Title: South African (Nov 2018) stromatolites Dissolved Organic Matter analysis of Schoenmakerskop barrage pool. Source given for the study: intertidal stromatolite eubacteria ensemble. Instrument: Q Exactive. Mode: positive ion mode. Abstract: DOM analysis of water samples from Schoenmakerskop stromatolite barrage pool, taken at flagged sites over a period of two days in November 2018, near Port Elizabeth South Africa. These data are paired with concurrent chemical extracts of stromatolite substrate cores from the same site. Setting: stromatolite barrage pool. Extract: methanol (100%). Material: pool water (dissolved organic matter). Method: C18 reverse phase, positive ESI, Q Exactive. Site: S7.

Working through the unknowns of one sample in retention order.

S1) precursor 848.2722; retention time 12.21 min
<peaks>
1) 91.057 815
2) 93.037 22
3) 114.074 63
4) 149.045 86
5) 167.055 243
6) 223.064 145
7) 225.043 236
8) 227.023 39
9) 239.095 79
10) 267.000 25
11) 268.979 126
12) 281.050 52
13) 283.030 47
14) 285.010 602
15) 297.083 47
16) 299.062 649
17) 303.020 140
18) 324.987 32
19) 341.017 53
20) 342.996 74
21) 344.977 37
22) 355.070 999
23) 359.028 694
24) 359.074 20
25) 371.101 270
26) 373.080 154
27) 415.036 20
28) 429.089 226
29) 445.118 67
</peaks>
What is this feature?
Likely siloxane background ion. Confidence 0.95.

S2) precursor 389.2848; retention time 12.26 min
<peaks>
1) 81.070 140 [C6H9+]
2) 83.086 145 [C6H11+]
3) 93.070 43 [C7H9+]
4) 95.086 124 [C7H11+]
5) 97.101 57 [C7H13+]
6) 105.070 33 [C8H9+]
7) 107.085 88 [C8H11+]
8) 109.101 107 [C8H13+]
9) 119.085 27 [C9H11+]
10) 121.101 85
11) 135.117 36 [C10H15+]
12) 163.148 162 [C12H19+]
13) 171.080 34 [C12H11O+]
14) 173.096 222 [C12H13O+]
15) 181.101 29 [C14H13+]
16) 195.116 32 [C15H15+]
17) 199.111 55 [C14H15O+]
18) 207.117 52 [C16H15+]
19) 209.132 40 [C16H17+]
20) 210.104 44 [C15H14O+•]
21) 211.111 36 [C15H15O+]
22) 213.128 44 [C15H17O+]
23) 223.112 120 [C16H15O+]
24) 225.128 443 [C16H17O+]
25) 227.143 119 [C16H19O+]
26) 237.128 112 [C17H17O+]
27) 248.119 37
28) 249.128 70 [C18H17O+]
29) 263.143 152 [C19H19O+]
30) 264.150 32
31) 265.159 96 [C19H21O+]
32) 277.159 64 [C20H21O+]
33) 305.189 31 [C22H25O+ (loss of C6H12)]
34) 319.206 42 [C23H27O+ (loss of C5H10)]
35) 374.260 41
36) 389.283 999 [precursor]
</peaks>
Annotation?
Tentative composition C28H37O+. Likely class: Steroids and steroid derivatives. A better scan would help confirm this. Confidence 0.76.

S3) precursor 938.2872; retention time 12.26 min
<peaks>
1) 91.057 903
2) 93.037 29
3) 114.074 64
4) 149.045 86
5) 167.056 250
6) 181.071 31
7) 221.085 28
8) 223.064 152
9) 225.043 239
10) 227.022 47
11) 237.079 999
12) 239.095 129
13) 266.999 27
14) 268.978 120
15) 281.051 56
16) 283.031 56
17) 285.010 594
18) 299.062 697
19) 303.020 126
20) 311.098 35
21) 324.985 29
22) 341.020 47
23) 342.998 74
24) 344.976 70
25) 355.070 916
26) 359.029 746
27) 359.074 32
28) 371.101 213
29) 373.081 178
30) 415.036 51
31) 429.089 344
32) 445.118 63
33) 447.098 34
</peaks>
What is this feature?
Likely siloxane background ion. Confidence 0.95.

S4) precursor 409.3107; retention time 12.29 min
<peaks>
1) 81.070 52 [C6H9+]
2) 83.086 28
3) 95.086 70 [C7H11+]
4) 97.101 21
5) 109.101 28
6) 173.096 36
7) 179.085 21
8) 181.102 21
9) 194.109 48
10) 195.117 58 [C15H15+]
11) 207.117 22
12) 208.088 26
13) 209.133 288 [C16H17+]
14) 221.133 29
15) 222.104 37
16) 223.112 472 [C16H15O+]
17) 225.128 76 [C16H17O+]
18) 233.132 23
19) 236.120 28
20) 237.127 257 [C17H17O+]
21) 247.148 126
22) 249.128 21
23) 251.143 99 [C18H19O+]
24) 265.159 127 [C19H21O+]
25) 362.261 70
26) 377.284 999 [C27H37O+ (loss of CH4O)]
27) 409.309 78 [precursor]
</peaks>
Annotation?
Tentative composition C28H41O2+. A better scan would help confirm this. Confidence 0.78.

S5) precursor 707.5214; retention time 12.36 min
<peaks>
1) 81.070 95 [C6H9+]
2) 84.081 483 [C5H10N+]
3) 95.086 264 [C7H11+]
4) 107.086 67 [C8H11+]
5) 109.101 199 [C8H13+]
6) 111.080 60 [C7H11O+]
7) 111.117 139 [C8H15+]
8) 121.101 65
9) 123.117 317 [C9H15+]
10) 125.096 63 [C8H13O+]
11) 129.102 59 [C6H13N2O+]
12) 130.086 72 [C6H12NO2+]
13) 133.101 91
14) 139.112 61 [C9H15O+]
15) 141.127 107 [C9H17O+]
16) 147.113 152 [C6H15N2O2+]
17) 151.148 190 [C11H19+]
18) 153.091 237 [C9H13O2+]
19) 157.086 66 [C8H13O3+]
20) 165.164 67 [C12H21+]
21) 179.107 91 [C11H15O2+]
22) 181.159 94 [C12H21O+]
23) 189.164 148 [C14H21+]
24) 195.138 144 [C12H19O2+]
25) 207.138 106 [C13H19O2+]
26) 207.174 90 [C14H23O+]
27) 217.195 62 [C16H25+]
28) 235.206 65 [C16H27O+]
29) 245.190 82 [C17H25O+]
30) 263.201 693 [C17H27O2+]
31) 281.211 999 [C17H29O3+]
32) 346.275 99 [C22H36NO2+]
33) 409.307 282 [C23H41N2O4+]
34) 427.317 917 [C23H43N2O5+]
35) 689.510 185 [C40H69N2O7+ (loss of H2O)]
36) 707.521 363 [precursor]
</peaks>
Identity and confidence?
Ion C40H71N2O8+, likely [M+H]+ of C40H70N2O8; structure open. Confidence 0.82.

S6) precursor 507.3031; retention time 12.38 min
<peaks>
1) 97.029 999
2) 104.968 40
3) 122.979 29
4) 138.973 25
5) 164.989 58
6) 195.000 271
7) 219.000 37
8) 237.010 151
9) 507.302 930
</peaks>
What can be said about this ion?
Tentative formulas, best first: C22H43N4O9+ 0.21. Low-mass fragments fit 97.029 C5H5O2+.

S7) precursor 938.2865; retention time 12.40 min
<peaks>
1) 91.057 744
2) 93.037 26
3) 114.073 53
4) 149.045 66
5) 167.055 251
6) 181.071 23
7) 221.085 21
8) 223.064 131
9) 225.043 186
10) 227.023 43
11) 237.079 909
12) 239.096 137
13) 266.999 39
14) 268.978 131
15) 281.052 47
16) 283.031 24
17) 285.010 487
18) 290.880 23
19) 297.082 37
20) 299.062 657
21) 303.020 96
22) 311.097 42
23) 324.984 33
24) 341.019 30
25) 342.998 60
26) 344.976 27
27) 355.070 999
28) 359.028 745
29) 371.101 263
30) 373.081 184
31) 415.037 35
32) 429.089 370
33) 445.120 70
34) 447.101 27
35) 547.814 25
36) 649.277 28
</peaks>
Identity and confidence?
Likely siloxane background ion. Confidence 0.95.

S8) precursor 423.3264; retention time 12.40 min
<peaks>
1) 81.070 146 [C6H9+]
2) 83.086 149 [C6H11+]
3) 93.070 58 [C7H9+]
4) 95.086 159 [C7H11+]
5) 105.070 64 [C8H9+]
6) 107.085 49 [C8H11+]
7) 109.101 123 [C8H13+]
8) 111.080 50 [C7H11O+]
9) 119.085 37 [C9H11+]
10) 121.101 54
11) 123.117 75 [C9H15+]
12) 125.132 37 [C9H17+]
13) 131.086 40 [C10H11+]
14) 135.117 50 [C10H15+]
15) 147.116 48 [C11H15+]
16) 159.117 53 [C12H15+]
17) 173.132 43 [C13H17+]
18) 183.116 60 [C14H15+]
19) 185.132 64 [C14H17+]
20) 197.132 41 [C15H17+]
21) 209.132 63 [C16H17+]
22) 211.148 36 [C16H19+]
23) 223.148 66 [C17H19+]
24) 224.156 42 [C17H20+•]
25) 225.163 40 [C17H21+]
26) 239.179 40 [C18H23+]
27) 247.146 37
28) 265.159 89 [C19H21O+]
29) 266.167 37 [C19H22O+•]
30) 267.175 135 [C19H23O+]
31) 298.193 103 [C20H26O2+•]
32) 349.289 347 [C26H37+ (loss of C3H6O2)]
33) 363.304 106 [C27H39+ (loss of C2H4O2)]
34) 365.283 49 [C26H37O+ (loss of C3H6O)]
35) 391.300 293 [C28H39O+ (loss of CH4O)]
36) 423.325 999 [precursor]
</peaks>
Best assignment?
Ion C29H43O2+, likely [M+H-2H2O]+ of C29H46O4; structure open. Likely class: Steroids and steroid derivatives. Confidence 0.79.

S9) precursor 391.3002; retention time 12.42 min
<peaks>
1) 81.070 106 [C6H9+]
2) 83.086 139 [C6H11+]
3) 85.101 34 [C6H13+]
4) 93.070 48 [C7H9+]
5) 95.086 121 [C7H11+]
6) 97.101 55 [C7H13+]
7) 105.070 92 [C8H9+]
8) 107.085 65 [C8H11+]
9) 109.101 76 [C8H13+]
10) 121.101 52
11) 123.117 123 [C9H15+]
12) 131.085 27 [C10H11+]
13) 147.080 28 [C10H11O+]
14) 147.117 30 [C11H15+]
15) 149.023 160
16) 149.095 26 [C10H13O+]
17) 149.132 49 [C11H17+]
18) 155.085 33 [C12H11+]
19) 171.079 29
20) 171.116 30 [C13H15+]
21) 173.095 27
22) 179.142 49 [C12H19O+]
23) 181.100 32
24) 193.122 39
25) 209.132 45 [C16H17+]
26) 219.118 28
27) 223.111 72 [C16H15O+]
28) 233.132 45 [C18H17+]
29) 237.126 98
30) 239.143 32 [C17H19O+]
31) 247.147 44
32) 265.159 142 [C19H21O+]
33) 267.173 37
34) 279.173 39 [C20H23O+]
35) 376.276 40 [C27H36O+•]
36) 391.298 999 [precursor]
</peaks>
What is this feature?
The ion is C28H39O+. A better scan would help confirm this. Confidence 0.90.

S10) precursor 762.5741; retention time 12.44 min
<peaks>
1) 79.054 48 [C6H7+]
2) 81.070 202 [C6H9+]
3) 83.086 129 [C6H11+]
4) 85.102 49 [C6H13+]
5) 91.058 51
6) 93.070 76 [C7H9+]
7) 95.086 174 [C7H11+]
8) 97.101 53 [C7H13+]
9) 103.912 57
10) 107.086 107 [C8H11+]
11) 109.100 102 [C8H13+]
12) 121.101 77
13) 123.117 73 [C9H15+]
14) 131.085 58 [C10H11+]
15) 135.117 80 [C10H15+]
16) 167.056 62 [C5H11O6+]
17) 264.268 390 [C18H34N+]
18) 265.254 107
19) 282.279 589 [C18H36NO+]
20) 284.295 118 [C18H38NO+]
21) 300.290 291 [C18H38NO2+]
22) 452.308 66
23) 532.511 116
24) 550.521 454 [C35H68NO3+]
25) 554.514 154 [C34H68NO4+]
26) 568.529 999 [C35H70NO4+]
27) 570.426 64
28) 572.521 90
29) 586.542 470 [C35H72NO5+]
30) 717.361 65
31) 744.563 76 [C41H78NO10+ (loss of H2O)]
</peaks>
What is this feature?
Tentative composition C41H80NO11+. Confidence 0.54.

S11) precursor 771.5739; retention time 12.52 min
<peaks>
1) 81.070 87 [C6H9+]
2) 83.086 55 [C6H11+]
3) 84.045 999 [C4H6NO+]
4) 86.060 38
5) 93.070 36
6) 95.086 123 [C7H11+]
7) 97.101 63 [C7H13+]
8) 98.060 122 [C5H8NO+]
9) 102.055 231 [C4H8NO2+]
10) 109.101 78 [C8H13+]
11) 114.055 145 [C5H8NO2+]
12) 116.071 54 [C5H10NO2+]
13) 123.117 39
14) 128.071 60 [C6H10NO2+]
15) 130.050 347 [C5H8NO3+]
16) 133.101 39
17) 148.060 334 [C5H10NO4+]
18) 168.066 285 [C8H10NO3+]
19) 196.060 66 [C9H10NO4+]
20) 214.071 234 [C9H12NO5+]
21) 234.222 94 [C16H28N+]
22) 235.206 67 [C16H27O+]
23) 276.232 129 [C18H30NO+]
24) 277.216 54 [C18H29O2+]
25) 294.243 424 [C18H32NO2+]
26) 295.227 70 [C18H31O3+]
27) 312.254 338 [C18H34NO3+]
28) 330.264 233 [C18H36NO4+]
29) 423.286 52 [C23H39N2O5+]
30) 441.298 53
31) 442.280 53 [C23H40NO7+]
32) 606.510 241 [C37H68NO5+]
33) 624.520 202 [C37H70NO6+]
34) 735.555 75
35) 753.563 263 [C42H77N2O9+ (loss of H2O)]
36) 771.583 159
</peaks>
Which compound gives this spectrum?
Ion C42H79N2O10+, likely [M+H]+ of C42H78N2O10; structure open. Confidence 0.79.

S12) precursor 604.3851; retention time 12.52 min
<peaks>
1) 81.070 25
2) 87.044 342 [C4H7O2+]
3) 95.085 32
4) 121.065 162 [C8H9O+]
5) 163.075 139 [C10H11O2+]
6) 177.127 999 [C12H17O+ (*Cc1cc(C)c(O)c(C(C)(C)C)c1)]
7) 207.102 554 [C12H15O3+]
8) 219.138 84 [C14H19O2+ (*C(=O)CCc1cc(C)c(O)c(C(C)(C)C)c1)]
9) 236.150 53 [C10H22NO5+]
10) 263.164 617 [C16H23O3+ (*CCOC(=O)CCc1cc(C)c(O)c(C(C)(C)C)c1)]
11) 474.378 24
12) 572.414 135
</peaks>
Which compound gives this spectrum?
[M+NH4]+ of C34H50O8, probably Cc1cc(CCC(=O)OCCOCCOCCOC(=O)CCc2cc(C)c(O)c(C(C)(C)C)c2)cc(C(C)(C)C)c1O. Confidence 0.83.
Candidates for C34H50O8 [M+NH4]+, with the chance of each: 0.83 Cc1cc(CCC(=O)OCCOCCOCCOC(=O)CCc2cc(C)c(O)c(C(C)(C)C)c2)cc(C(C)(C)C)c1O; 0.17 none of these

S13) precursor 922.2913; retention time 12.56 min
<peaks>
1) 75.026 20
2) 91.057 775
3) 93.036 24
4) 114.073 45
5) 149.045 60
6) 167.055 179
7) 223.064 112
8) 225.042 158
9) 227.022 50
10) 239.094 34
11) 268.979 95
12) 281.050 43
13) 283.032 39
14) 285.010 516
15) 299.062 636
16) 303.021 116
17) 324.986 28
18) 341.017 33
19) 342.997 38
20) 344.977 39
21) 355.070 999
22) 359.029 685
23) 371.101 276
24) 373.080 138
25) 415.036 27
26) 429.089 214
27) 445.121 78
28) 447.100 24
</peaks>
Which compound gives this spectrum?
Likely siloxane background ion. Confidence 0.95.

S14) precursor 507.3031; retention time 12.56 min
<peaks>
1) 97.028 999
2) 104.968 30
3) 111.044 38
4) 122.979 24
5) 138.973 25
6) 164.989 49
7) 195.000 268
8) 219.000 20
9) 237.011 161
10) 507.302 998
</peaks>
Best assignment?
Tentative formulas, best first: C22H43N4O9+ 0.20. Low-mass fragments fit 97.028 C5H5O2+.

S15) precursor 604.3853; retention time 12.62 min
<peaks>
1) 81.070 20
2) 87.044 348 [C4H7O2+]
3) 95.086 29
4) 109.101 24
5) 121.065 182 [C8H9O+]
6) 163.075 113 [C10H11O2+]
7) 177.127 999 [C12H17O+ (*Cc1cc(C)c(O)c(C(C)(C)C)c1)]
8) 207.102 671 [C12H15O3+]
9) 219.138 87 [C14H19O2+ (*C(=O)CCc1cc(C)c(O)c(C(C)(C)C)c1)]
10) 236.149 32
11) 263.164 729 [C16H23O3+ (*CCOC(=O)CCc1cc(C)c(O)c(C(C)(C)C)c1)]
12) 475.231 47 [C26H35O8+]
13) 569.280 21
14) 572.412 127
</peaks>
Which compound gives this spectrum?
[M+NH4]+ of C34H50O8, probably Cc1cc(CCC(=O)OCCOCCOCCOC(=O)CCc2cc(C)c(O)c(C(C)(C)C)c2)cc(C(C)(C)C)c1O. Likely class: Benzene and substituted derivatives. Confidence 0.83.
Candidates for C34H50O8 [M+NH4]+, with the chance of each: 0.83 Cc1cc(CCC(=O)OCCOCCOCCOC(=O)CCc2cc(C)c(O)c(C(C)(C)C)c2)cc(C(C)(C)C)c1O; 0.17 none of these

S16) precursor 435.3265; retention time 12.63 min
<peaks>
1) 81.070 59 [C6H9+]
2) 83.086 241 [C6H11+]
3) 85.101 20 [C6H13+]
4) 86.023 20
5) 93.070 17 [C7H9+]
6) 95.085 54 [C7H11+]
7) 97.065 45 [C6H9O+]
8) 97.102 46 [C7H13+]
9) 107.085 30 [C8H11+]
10) 109.101 33 [C8H13+]
11) 111.080 121 [C7H11O+]
12) 121.101 23
13) 123.080 43
14) 135.117 23 [C10H15+]
15) 137.132 32 [C10H17+]
16) 147.048 16
17) 209.134 24
18) 221.132 20 [C17H17+]
19) 263.143 35 [C19H19O+]
20) 264.151 22
21) 265.160 29
22) 295.171 25
23) 296.177 35 [C20H24O2+•]
24) 296.968 21
25) 297.185 40 [C20H25O2+]
26) 319.271 20
27) 337.252 40 [C24H33O+ (loss of C6H10O)]
28) 384.038 20
29) 403.300 37 [C29H39O+ (loss of CH4O)]
30) 403.361 24
31) 409.833 23
32) 435.326 999 [precursor]
</peaks>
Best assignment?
Tentative composition C30H43O2+. A better scan would help confirm this. Confidence 0.73.
